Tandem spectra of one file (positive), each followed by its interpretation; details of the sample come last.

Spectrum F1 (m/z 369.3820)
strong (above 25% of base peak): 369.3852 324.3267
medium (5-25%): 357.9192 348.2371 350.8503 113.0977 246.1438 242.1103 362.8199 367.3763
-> The ion is C23H49N2O+. This scan alone may not settle the call. RT 404 s.

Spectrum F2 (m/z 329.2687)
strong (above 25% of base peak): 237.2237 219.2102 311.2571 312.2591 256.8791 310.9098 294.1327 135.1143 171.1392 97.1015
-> C19H37O4+; most likely C19H36O4 as [M+H]+. No structure assigned. RT 406 s.

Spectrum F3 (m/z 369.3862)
strong (above 25% of base peak): 324.3282 [C21H42NO+ loss of C2H7N] 369.3851 [C23H49N2O+ (precursor)] 325.3296
medium (5-25%): 196.9519 227.0606 211.9568 230.0324 281.1844 263.0804 343.8734
-> Likely Stearamidopropyl dimethylamine, CCCCCCCCCCCCCCCCCC(=O)NCCCN(C)C or a close isomer (C23H48N2O, [M+H]+). Class: Fatty Acyls. This scan alone may not settle the call. RT 403 s.
Ranked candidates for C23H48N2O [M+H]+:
Stearamidopropyl dimethylamine, CCCCCCCCCCCCCCCCCC(=O)NCCCN(C)C, p=73%
not listed, p=27%

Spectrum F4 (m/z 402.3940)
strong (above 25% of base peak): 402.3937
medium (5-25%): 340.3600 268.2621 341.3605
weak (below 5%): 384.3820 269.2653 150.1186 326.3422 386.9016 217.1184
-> Ion formula probably C24H52NO3+. RT 409 s.

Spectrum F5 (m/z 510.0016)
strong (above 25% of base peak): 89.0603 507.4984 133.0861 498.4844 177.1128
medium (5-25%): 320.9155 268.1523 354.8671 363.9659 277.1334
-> By mass alone: 89.0603 C4H9O2+. Commonly read as 89.0603 (polyethylene glycol unit), though other structures fit. RT 409 s.

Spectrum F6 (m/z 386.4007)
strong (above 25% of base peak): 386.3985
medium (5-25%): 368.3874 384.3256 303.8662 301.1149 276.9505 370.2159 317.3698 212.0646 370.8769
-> Ion formula probably C24H52NO2+. This scan alone may not settle the call. RT 407 s.

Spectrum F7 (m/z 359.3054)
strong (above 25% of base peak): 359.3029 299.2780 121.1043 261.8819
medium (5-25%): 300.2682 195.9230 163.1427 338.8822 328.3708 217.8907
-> Ion formula probably C23H39N2O+. This scan alone may not settle the call. Some main peaks are unassigned, so the spectrum may be mixed. RT 408 s.

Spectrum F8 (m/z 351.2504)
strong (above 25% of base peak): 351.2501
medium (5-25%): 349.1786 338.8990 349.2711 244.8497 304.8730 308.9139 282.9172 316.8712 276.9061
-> The ion is C19H36NaO4+. Another ion of the same compound would help confirm this. RT 406 s.

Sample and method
Species: Homo sapiens
MS platform: maXis
Sample metadata: material: facial skin swab; extract: ethanol-water 1:1; clinical group: healthy; method: C18 reverse phase, ESI positive, maXis
Project: Shiseido skin samples
Tags: skin, beauty products
